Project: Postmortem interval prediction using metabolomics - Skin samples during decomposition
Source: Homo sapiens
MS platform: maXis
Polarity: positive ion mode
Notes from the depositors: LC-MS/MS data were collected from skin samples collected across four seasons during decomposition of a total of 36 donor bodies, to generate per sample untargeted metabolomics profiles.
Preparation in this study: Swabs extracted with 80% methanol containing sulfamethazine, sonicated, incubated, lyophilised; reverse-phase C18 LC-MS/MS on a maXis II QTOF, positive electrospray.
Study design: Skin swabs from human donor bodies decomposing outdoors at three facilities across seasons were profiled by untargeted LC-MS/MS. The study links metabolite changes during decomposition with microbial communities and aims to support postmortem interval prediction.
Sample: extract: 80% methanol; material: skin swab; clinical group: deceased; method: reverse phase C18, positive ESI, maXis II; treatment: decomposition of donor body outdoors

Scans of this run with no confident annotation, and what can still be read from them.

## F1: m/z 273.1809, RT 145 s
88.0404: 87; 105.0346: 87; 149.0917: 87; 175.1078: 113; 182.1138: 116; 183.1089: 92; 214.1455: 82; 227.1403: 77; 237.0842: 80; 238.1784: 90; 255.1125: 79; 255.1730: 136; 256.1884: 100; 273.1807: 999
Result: Mass differences fit H2O to 255.1730, C2H6O to 227.1403. Low-mass fragments fit 88.0404 C3H6NO2+.

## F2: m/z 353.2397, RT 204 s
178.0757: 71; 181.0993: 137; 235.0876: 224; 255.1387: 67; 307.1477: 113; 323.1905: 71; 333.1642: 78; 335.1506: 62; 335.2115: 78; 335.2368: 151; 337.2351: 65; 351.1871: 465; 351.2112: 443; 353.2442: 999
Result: Ion formula probably C19H33N2O4+. A better scan would help confirm this.

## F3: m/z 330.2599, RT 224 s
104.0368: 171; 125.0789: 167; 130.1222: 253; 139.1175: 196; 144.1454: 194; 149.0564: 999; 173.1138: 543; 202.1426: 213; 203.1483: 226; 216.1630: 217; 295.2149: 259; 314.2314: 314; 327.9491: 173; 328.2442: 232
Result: Ion formula probably C18H36NO4+. A better scan would help confirm this. Much of the strong signal is not assigned to this ion.

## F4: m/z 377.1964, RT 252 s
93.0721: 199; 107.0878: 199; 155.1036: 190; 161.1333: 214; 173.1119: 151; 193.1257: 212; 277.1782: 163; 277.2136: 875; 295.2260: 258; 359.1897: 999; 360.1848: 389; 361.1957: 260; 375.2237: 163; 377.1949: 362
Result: Mass differences fit H2O to 359.1897.

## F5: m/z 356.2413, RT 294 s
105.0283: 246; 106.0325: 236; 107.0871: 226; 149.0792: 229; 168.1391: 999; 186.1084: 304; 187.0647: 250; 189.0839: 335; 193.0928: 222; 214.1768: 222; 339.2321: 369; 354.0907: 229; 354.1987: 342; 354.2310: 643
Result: Low-mass fragments fit 107.0871 C8H11+.

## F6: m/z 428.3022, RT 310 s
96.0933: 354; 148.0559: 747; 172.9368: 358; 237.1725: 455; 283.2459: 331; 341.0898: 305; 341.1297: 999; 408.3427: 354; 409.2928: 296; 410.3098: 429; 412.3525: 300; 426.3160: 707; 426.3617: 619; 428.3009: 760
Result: Ion formula probably C23H42NO6+. A better scan would help confirm this. Much of the strong signal is not assigned to this ion.

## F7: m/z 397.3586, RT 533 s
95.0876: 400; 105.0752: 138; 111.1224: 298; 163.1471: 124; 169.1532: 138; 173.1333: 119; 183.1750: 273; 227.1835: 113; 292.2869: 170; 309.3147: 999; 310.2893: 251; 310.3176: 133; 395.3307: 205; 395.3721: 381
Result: Not annotated.
